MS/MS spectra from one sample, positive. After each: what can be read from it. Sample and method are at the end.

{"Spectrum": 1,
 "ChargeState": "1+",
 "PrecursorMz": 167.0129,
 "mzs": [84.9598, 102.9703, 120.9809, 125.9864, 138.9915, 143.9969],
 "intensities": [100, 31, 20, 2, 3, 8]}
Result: Likely inorganic or metal-containing ion. RT = 152 s

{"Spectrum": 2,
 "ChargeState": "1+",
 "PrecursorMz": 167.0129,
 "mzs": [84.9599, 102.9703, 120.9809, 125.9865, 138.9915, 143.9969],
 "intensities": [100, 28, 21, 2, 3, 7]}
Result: Likely inorganic or metal-containing ion. RT = 157 s

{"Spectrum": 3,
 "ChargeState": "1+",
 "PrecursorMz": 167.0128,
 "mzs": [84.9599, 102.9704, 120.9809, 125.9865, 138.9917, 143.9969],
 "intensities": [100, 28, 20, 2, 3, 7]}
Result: Likely inorganic or metal-containing ion. RT = 168 s

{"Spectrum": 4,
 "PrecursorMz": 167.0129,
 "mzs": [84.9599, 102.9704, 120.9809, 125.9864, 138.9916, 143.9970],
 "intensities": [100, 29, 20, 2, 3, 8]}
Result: Likely inorganic or metal-containing ion. RT = 173 s

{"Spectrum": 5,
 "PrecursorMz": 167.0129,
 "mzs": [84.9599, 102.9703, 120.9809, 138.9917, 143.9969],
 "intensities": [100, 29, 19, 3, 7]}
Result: Likely inorganic or metal-containing ion. RT = 180 s

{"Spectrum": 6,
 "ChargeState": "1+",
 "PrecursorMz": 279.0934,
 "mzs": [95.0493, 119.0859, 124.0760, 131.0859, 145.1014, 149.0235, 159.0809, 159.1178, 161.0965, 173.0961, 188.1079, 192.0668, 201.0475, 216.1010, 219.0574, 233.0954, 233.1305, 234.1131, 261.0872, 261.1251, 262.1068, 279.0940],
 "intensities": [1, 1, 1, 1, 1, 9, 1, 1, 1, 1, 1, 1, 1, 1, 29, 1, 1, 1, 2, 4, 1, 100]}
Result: Ion formula probably C18H16OP+. RT = 185 s

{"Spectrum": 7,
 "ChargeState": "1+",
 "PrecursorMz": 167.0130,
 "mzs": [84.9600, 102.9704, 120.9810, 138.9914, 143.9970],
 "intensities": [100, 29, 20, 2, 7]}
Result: Likely inorganic or metal-containing ion. RT = 185 s

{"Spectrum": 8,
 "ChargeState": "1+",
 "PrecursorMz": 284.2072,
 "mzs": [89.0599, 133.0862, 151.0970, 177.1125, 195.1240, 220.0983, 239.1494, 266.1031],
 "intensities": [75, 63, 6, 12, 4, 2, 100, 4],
 "ann": ["C4H9O2+", "C6H13O3+", "C6H15O4+", "", "", "", "C10H23O6+ loss of C2H7N", ""]}
Result: [M+NH4]+ of C12H26O6; best candidate, uncertain: 3,6,9,12,15-Pentaoxaheptadecan-1-ol, CCOCCOCCOCCOCCOCCO. Class: Organooxygen compounds. RT = 190 s.
Ranked candidates for C12H26O6 [M+NH4]+: 0.54 3,6,9,12,15-Pentaoxaheptadecan-1-ol, CCOCCOCCOCCOCCOCCO; 0.46 not listed

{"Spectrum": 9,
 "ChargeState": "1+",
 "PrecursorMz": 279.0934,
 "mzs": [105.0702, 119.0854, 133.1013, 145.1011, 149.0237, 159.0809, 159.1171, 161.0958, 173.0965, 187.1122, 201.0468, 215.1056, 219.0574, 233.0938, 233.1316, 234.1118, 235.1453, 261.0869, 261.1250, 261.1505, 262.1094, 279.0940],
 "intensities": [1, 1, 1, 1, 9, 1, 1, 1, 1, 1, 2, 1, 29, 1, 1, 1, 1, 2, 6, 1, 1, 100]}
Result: Ion formula probably C18H16OP+. RT = 191 s

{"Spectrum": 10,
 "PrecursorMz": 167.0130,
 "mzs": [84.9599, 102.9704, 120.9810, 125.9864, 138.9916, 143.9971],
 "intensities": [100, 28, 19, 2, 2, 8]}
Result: Likely inorganic or metal-containing ion. RT = 192 s

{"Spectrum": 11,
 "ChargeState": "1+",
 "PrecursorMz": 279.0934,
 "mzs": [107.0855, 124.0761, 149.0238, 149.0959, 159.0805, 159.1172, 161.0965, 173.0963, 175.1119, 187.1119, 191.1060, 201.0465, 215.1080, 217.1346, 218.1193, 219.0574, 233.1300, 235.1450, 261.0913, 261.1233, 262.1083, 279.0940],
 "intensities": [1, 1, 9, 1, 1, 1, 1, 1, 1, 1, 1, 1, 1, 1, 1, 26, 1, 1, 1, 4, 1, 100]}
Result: Ion formula probably C18H16OP+. RT = 196 s

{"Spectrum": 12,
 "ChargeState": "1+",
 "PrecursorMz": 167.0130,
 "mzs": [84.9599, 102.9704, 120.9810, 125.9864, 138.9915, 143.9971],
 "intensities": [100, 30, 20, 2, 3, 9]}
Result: Likely inorganic or metal-containing ion. RT = 198 s

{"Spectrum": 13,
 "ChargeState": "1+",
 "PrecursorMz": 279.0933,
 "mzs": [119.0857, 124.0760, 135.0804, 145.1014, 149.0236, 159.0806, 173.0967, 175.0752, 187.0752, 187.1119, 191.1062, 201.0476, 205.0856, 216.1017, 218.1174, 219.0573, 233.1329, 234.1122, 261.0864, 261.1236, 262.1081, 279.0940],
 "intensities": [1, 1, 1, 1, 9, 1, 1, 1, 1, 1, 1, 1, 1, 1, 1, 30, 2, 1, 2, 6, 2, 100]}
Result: Ion formula probably C18H16OP+. RT = 201 s

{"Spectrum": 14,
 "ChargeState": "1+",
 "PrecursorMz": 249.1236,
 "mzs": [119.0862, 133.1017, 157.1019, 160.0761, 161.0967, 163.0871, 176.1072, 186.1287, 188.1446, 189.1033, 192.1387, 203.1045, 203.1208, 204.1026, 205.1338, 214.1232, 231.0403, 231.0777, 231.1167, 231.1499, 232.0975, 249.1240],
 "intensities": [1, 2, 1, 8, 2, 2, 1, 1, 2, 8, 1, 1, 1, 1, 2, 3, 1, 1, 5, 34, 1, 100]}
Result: Ion formula C13H17N2O3+; adduct and structure open. This scan alone may not settle the call. RT = 202 s

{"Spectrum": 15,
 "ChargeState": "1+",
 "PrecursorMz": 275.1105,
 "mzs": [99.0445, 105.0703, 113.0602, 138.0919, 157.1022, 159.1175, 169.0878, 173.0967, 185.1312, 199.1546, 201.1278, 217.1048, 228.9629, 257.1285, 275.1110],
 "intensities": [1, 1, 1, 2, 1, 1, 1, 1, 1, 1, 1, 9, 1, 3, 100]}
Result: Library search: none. No confident formula. Fragments with one fitting formula: 159.1175 C12H15+, 138.0919 C8H12NO+, 113.0602 C6H9O2+, 105.0703 C8H9+, 99.0445 C5H7O2+. RT = 203 s

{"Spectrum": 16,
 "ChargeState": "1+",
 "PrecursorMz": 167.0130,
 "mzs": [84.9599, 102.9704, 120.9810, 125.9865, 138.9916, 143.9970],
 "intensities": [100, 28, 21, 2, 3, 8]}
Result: Likely inorganic or metal-containing ion. RT = 204 s

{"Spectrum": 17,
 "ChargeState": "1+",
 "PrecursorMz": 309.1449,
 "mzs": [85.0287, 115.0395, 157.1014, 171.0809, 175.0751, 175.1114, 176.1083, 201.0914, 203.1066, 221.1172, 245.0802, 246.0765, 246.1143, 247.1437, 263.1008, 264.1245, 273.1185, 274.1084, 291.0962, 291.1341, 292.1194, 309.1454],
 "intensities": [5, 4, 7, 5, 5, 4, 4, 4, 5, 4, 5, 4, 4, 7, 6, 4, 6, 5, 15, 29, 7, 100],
 "ann": ["C4H5O2+", "C5H7O3+", "C12H13+", "C12H11O+", "C11H11O2+", "C12H15O+", "", "C13H13O2+", "C13H15O2+", "C13H17O3+ loss of C2H4N2O2", "C14H13O4+ loss of CH8N2O", "C13H12NO4+ loss of C2H9NO", "", "C14H19N2O2+ loss of CH2O3", "", "", "", "C15H16NO4+ loss of H2O + NH3", "", "C15H19N2O4+ loss of H2O", "", "C15H21N2O5+ (precursor)"]}
Result: Ion C15H21N2O5+, likely [M+H]+ of C15H20N2O5; structure open. RT = 209 s

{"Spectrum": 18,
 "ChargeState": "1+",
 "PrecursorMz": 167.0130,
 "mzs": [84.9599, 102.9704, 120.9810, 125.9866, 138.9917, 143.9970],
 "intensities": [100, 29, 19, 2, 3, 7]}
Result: Likely inorganic or metal-containing ion. RT = 210 s

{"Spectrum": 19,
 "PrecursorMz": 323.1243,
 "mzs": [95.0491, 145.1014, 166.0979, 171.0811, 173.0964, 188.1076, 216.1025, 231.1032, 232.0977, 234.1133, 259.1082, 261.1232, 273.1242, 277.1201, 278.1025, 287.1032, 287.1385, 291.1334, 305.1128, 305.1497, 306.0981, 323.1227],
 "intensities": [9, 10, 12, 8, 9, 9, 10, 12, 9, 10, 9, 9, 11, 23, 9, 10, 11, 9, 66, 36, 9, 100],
 "ann": ["C6H7O+", "C11H13+", "", "C12H11O+", "C12H13O+", "C12H14NO+", "C13H14NO2+", "", "C13H14NO3+ loss of C2H5NO3", "C13H16NO3+ loss of C2H3NO3", "C14H15N2O3+ loss of CH2O2 + H2O", "C14H17N2O3+ loss of CH2O3", "", "", "C14H16NO5+ loss of CH3NO", "C15H15N2O4+ loss of 2 H2O", "", "", "C15H17N2O5+ loss of H2O", "", "C15H16NO6+ loss of NH3", "C15H19N2O6+ (precursor)"]}
Result: Ion C15H19N2O6+, likely [M+H]+ of C15H18N2O6; structure open. RT = 211 s

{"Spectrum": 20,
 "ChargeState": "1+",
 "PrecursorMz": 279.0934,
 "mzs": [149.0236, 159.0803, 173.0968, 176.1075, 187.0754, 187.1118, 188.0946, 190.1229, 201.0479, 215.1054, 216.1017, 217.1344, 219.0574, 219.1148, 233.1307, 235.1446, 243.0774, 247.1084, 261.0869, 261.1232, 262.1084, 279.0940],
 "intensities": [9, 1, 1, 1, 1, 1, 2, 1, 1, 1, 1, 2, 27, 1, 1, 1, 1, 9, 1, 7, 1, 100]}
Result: Ion formula probably C18H16OP+. RT = 212 s

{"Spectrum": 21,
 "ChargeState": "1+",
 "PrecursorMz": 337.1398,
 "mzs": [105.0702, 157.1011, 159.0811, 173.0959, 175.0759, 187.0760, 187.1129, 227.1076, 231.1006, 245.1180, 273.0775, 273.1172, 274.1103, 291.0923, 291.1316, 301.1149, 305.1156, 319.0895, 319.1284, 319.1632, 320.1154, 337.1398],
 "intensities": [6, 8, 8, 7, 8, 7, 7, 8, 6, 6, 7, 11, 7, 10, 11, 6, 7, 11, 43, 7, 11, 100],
 "ann": ["C8H9+", "C12H13+", "C11H11O+", "C12H13O+", "C11H11O2+", "C12H11O2+", "C13H15O+", "C15H15O2+", "", "C15H17O3+ loss of CH4N2O3", "", "", "", "", "", "", "", "", "C16H19N2O5+ loss of H2O", "", "", "C16H21N2O6+ (precursor)"]}
Result: Ion formula probably C16H21N2O6+. RT = 215 s

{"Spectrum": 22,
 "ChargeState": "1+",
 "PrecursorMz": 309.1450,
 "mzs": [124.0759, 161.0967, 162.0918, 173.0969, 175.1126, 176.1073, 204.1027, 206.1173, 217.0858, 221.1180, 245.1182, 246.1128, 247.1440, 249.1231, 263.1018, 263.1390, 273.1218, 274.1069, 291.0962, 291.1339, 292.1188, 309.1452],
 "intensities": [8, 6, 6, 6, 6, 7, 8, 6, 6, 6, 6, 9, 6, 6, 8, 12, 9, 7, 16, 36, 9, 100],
 "ann": ["C7H10NO+", "C11H13O+", "C10H12NO+", "C12H13O+", "C12H15O+", "C11H14NO+", "C12H14NO2+", "C12H16NO2+", "C13H13O3+ loss of C2H8N2O2", "C13H17O3+ loss of C2H4N2O2", "", "C14H16NO3+ loss of CH5NO2", "C14H19N2O2+ loss of CH2O3", "C13H17N2O3+ loss of C2H4O2", "", "C14H19N2O3+ loss of CH2O2", "", "C15H16NO4+ loss of H2O + NH3", "", "C15H19N2O4+ loss of H2O", "C15H18NO5+ loss of NH3", "C15H21N2O5+ (precursor)"]}
Result: Ion formula probably C15H21N2O5+. This scan alone may not settle the call. RT = 216 s

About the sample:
Source given for the study: environmental samples
Mass spectrometer: Q Exactive
Preparation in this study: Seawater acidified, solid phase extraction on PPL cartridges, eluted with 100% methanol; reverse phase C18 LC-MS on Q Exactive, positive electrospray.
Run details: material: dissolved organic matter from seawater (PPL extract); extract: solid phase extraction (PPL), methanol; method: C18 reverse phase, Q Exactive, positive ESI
Dataset: Lab ETNP 2017 and 2018
Accession: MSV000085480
